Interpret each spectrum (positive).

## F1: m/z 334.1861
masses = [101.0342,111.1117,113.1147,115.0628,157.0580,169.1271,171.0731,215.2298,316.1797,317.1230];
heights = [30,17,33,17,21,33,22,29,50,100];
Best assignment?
Ion formula C15H28NO7+; adduct and structure open. This scan alone may not settle the call. RT = 7.9 min

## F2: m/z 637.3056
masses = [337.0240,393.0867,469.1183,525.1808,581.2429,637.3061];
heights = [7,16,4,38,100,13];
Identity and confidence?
Ion formula probably C33H51O8P2+. Another ion of the same compound would help confirm this. RT = 8.0 min.
Peak formulas, by exact mass: 337.0240 = C11H15O8P2+; 393.0867 = C15H23O8P2+; 469.1183 = C21H27O8P2+; 525.1808 = C25H35O8P2+; 581.2429 = C29H43O8P2+ loss of C4H8; 637.3061 = precursor

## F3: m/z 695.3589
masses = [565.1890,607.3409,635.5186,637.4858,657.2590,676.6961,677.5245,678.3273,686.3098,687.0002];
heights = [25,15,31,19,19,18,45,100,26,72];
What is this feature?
Ion formula probably C35H57N2O8P2+. Another ion of the same compound would help confirm this. RT = 8.0 min

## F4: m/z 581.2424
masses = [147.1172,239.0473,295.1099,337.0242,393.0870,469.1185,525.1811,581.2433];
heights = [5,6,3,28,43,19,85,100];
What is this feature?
Ranked ion formulas (unconfirmed): C30H37N4O6S+ (100% of fragment height). Mass differences fit C4H8 to 525.1811. By mass alone: 147.1172 C11H15+. RT = 8.0 min

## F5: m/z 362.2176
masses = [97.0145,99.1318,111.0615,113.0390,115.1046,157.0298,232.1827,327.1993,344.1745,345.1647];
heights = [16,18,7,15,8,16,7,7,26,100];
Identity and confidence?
Ion formula C17H32NO7+; adduct and structure open. This scan alone may not settle the call. RT = 8.1 min

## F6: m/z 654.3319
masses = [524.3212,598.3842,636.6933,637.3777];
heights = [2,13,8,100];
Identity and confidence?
Ion formula probably C33H54NO8P2+. This scan alone may not settle the call. Much of the strong signal is not assigned to this ion. RT = 8.1 min

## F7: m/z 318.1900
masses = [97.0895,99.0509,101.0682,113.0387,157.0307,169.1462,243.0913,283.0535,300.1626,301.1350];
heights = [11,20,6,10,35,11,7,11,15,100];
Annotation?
Ion formula C15H28NO6+; adduct and structure open. This scan alone may not settle the call. Much of the strong signal is not assigned to this ion. RT = 8.2 min

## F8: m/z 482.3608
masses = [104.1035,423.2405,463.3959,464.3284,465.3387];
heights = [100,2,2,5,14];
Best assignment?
Ion formula C24H53NO6P+; adduct and structure open. This scan alone may not settle the call. RT = 8.3 min

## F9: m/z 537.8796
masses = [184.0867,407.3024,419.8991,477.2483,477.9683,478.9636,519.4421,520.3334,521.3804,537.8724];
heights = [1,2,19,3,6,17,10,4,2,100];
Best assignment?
Reads as inorganic or metal-containing ion. This scan alone may not settle the call. RT = 8.5 min

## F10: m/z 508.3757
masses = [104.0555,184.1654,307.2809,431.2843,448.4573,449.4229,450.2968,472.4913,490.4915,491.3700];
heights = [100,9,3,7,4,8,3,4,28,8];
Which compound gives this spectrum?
Ion formula probably C26H55NO6P+. This scan alone may not settle the call. RT = 8.5 min

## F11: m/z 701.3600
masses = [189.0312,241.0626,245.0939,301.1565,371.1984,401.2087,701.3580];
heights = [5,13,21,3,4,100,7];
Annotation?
Ion formula probably C35H59O10P2+. RT = 8.5 min.
Peak formulas, by exact mass: 189.0312 = C7H10O4P+; 241.0626 = C11H14O4P+; 245.0939 = C11H18O4P+; 401.2087 = C20H34O6P+; 701.3580 = precursor

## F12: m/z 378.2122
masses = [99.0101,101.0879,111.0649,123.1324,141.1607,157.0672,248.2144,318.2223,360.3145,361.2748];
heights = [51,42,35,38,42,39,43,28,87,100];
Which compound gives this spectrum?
Ion formula probably C17H32NO8+. This scan alone may not settle the call. RT = 8.7 min

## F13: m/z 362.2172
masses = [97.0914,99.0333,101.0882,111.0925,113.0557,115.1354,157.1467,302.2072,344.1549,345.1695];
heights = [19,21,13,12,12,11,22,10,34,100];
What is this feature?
Ion formula C17H32NO7+; adduct and structure open. This scan alone may not settle the call. RT = 8.8 min

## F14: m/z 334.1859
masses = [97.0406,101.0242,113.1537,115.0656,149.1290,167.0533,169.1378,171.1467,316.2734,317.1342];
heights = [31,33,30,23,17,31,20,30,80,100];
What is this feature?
By mass alone: 149.1290 C6H17N2O2+. RT = 8.8 min

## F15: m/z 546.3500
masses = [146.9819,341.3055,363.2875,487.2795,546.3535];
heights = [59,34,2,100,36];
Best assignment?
Probably LPC 18:0, C26H54NO7P, as [M+Na]+. RT = 8.8 min.
Peak formulas, by exact mass: 146.9819 = C2H5NaO4P+; 341.3055 = C21H41O3+; 487.2795 = C23H45NaO7P+ loss of C3H9N; 546.3535 = precursor

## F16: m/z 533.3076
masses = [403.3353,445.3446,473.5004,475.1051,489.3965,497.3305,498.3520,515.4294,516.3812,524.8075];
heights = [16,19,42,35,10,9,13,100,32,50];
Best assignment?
Ion formula probably C28H46NaO8+. This scan alone may not settle the call. RT = 8.8 min

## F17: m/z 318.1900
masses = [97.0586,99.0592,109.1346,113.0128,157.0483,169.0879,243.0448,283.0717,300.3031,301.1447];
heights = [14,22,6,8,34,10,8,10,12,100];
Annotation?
Ion formula C15H28NO6+; adduct and structure open. This scan alone may not settle the call. Much of the strong signal is not assigned to this ion. RT = 8.9 min

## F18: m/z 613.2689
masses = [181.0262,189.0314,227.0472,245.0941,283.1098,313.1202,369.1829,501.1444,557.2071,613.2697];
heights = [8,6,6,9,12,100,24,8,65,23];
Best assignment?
Ranked ion formulas (unconfirmed): C30H47O9P2+ (100% of fragment height). Mass differences fit C4H8 to 557.2071. RT = 8.9 min

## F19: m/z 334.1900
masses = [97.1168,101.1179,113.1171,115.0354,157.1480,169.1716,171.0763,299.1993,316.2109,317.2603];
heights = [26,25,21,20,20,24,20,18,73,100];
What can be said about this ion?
By mass alone: 171.0763 C7H11N2O3+. RT = 9.0 min

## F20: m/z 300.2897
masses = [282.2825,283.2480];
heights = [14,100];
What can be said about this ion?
Ion formula C18H38NO2+; adduct and structure open. RT = 9.1 min

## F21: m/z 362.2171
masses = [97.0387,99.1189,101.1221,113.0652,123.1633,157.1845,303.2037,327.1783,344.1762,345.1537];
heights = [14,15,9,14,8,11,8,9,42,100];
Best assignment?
Ion formula C17H32NO7+; adduct and structure open. This scan alone may not settle the call. RT = 9.2 min

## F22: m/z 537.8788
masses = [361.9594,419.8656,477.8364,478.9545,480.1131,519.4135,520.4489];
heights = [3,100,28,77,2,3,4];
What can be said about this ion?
Reads as inorganic or metal-containing ion. This scan alone may not settle the call. RT = 9.2 min

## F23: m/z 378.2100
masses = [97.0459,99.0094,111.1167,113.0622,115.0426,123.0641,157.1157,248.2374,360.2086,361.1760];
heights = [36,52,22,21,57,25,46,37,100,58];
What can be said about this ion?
By mass alone: 111.1167 C8H15+. RT = 9.2 min

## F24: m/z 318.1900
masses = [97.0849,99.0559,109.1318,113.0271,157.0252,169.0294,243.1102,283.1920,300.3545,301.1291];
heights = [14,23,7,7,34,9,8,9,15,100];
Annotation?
Ion formula C15H28NO6+; adduct and structure open. This scan alone may not settle the call. Much of the strong signal is not assigned to this ion. RT = 9.4 min

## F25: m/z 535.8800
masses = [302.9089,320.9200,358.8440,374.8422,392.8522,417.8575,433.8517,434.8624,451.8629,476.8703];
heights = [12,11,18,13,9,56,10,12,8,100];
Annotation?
Reads as inorganic or metal-containing ion. RT = 9.6 min

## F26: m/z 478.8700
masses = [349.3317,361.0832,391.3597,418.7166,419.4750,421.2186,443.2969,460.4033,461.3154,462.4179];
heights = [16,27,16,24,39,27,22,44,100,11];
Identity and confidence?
Reads as inorganic or metal-containing ion. This scan alone may not settle the call. RT = 9.6 min

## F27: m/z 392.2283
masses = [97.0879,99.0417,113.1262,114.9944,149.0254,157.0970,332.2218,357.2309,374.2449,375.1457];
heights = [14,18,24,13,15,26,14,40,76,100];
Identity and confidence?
Ion formula probably C18H34NO8+. This scan alone may not settle the call. RT = 9.6 min

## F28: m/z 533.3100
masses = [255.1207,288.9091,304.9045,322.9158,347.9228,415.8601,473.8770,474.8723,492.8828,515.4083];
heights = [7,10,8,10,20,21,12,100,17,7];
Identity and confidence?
Ion formula probably C30H45O8+. This scan alone may not settle the call. Much of the strong signal is not assigned to this ion. RT = 9.7 min

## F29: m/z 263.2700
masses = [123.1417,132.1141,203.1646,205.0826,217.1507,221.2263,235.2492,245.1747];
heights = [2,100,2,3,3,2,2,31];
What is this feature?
Ion formula probably C14H35N2O2+. This scan alone may not settle the call. RT = 9.8 min

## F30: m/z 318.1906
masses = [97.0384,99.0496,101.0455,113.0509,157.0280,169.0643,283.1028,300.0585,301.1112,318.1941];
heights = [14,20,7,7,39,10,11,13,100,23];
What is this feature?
Ion formula C15H28NO6+; adduct and structure open. This scan alone may not settle the call. Much of the strong signal is not assigned to this ion. RT = 9.9 min

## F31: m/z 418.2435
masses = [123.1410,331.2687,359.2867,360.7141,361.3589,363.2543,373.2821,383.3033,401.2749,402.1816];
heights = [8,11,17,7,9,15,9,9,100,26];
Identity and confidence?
Ion formula probably C20H36NO8+. This scan alone may not settle the call. Much of the strong signal is not assigned to this ion. RT = 9.9 min

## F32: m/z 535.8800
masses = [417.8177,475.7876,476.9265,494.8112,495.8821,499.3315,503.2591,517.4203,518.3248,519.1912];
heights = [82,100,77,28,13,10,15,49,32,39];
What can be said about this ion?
Reads as inorganic or metal-containing ion. This scan alone may not settle the call. RT = 10.0 min

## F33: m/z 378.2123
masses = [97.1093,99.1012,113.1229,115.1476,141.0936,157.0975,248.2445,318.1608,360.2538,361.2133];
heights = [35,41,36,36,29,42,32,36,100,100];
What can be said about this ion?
Ion formula probably C17H32NO8+. The call may need more than this one scan. RT = 10.1 min

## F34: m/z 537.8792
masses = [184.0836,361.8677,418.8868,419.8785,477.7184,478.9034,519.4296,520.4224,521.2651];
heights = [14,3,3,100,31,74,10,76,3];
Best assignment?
Reads as inorganic or metal-containing ion. This scan alone may not settle the call. RT = 10.1 min

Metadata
Species: Homo sapiens
Acquired on: LTQ Velos ETD
Clinical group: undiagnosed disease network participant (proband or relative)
Method: LC-MS/MS lipidomics positive mode
Material: blood plasma
Title: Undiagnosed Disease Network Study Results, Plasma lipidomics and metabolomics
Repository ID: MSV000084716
